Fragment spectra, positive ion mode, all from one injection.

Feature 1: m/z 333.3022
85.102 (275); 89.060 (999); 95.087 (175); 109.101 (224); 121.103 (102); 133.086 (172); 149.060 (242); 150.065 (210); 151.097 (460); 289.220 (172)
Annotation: By mass alone: 109.101 C8H13+, 89.060 C4H9O2+, 85.102 C6H13+. Often a marker: 89.060 (polyethylene glycol unit); isomers are possible. Eluted at 342 s.

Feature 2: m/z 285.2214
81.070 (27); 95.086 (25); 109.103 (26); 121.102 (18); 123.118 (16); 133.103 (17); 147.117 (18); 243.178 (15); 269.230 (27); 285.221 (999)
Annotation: Ion formula C20H29O+; adduct and structure open. This scan alone may not settle the call. Eluted at 342 s.

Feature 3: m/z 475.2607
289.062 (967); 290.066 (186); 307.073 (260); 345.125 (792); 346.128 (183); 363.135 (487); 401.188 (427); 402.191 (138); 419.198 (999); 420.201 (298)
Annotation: Losses from the precursor: C4H8 to 419.198. Formula candidates: C27H40O5P+ (57% of fragment height). Eluted at 343 s.

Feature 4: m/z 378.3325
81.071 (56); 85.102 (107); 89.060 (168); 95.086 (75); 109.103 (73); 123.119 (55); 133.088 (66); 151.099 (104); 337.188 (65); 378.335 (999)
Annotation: Best ion formula, uncertain: C22H45NNaO2+. Another ion of the same compound would help confirm this. Eluted at 343 s.

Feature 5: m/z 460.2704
107.086 (62) [C8H11+]; 119.086 (999) [C9H11+]; 120.089 (102); 135.080 (241) [C9H11O+]; 281.144 (41); 295.227 (86) [C18H31O3+]; 415.213 (49) [C24H31O6+ loss of C2H7N]
Annotation: Best ion formula, uncertain: C26H38NO6+. This scan alone may not settle the call. Eluted at 343 s.

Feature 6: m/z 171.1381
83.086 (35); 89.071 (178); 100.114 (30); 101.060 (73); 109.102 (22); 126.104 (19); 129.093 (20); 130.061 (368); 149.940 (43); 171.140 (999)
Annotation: By mass alone: 109.102 C8H13+, 101.060 C5H9O2+, 83.086 C6H11+. Eluted at 343 s.

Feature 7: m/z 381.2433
81.071 (56) [C6H9+]; 95.086 (96) [C7H11+]; 97.103 (51); 109.102 (143) [C8H13+]; 123.117 (87); 269.118 (78) [C17H17O3+]; 325.179 (281) [C21H25O3+ loss of C4H8]; 326.183 (82); 363.327 (92); 381.242 (999) [C25H33O3+ precursor]
Annotation: Best ion formula, uncertain: C25H33O3+. The call may need more than this one scan. Eluted at 343 s.

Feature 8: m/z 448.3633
81.071 (101) [C6H9+]; 109.103 (149); 110.072 (119); 133.067 (215); 141.129 (121); 171.138 (999) [C10H19O2+]; 172.144 (172); 201.128 (248) [C14H17O+]; 319.159 (199); 375.222 (115)
Annotation: Best ion formula, uncertain: C24H50NO6+. Eluted at 344 s.
Chance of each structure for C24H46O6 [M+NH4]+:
  2-[2-(2-octanoyloxyethoxy)ethoxy]ethyl decanoate, CCCCCCCCCC(=O)OCCOCCOCCOC(=O)CCCCCCC (0.34)
  none of these (0.66)

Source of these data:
Listed for the study as a whole: Homo sapiens, environmental samples
MS platform: Orbitrap (Q-Exactive)
Study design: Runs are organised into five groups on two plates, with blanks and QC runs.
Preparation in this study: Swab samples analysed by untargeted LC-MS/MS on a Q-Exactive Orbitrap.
This injection: material: swab
MassIVE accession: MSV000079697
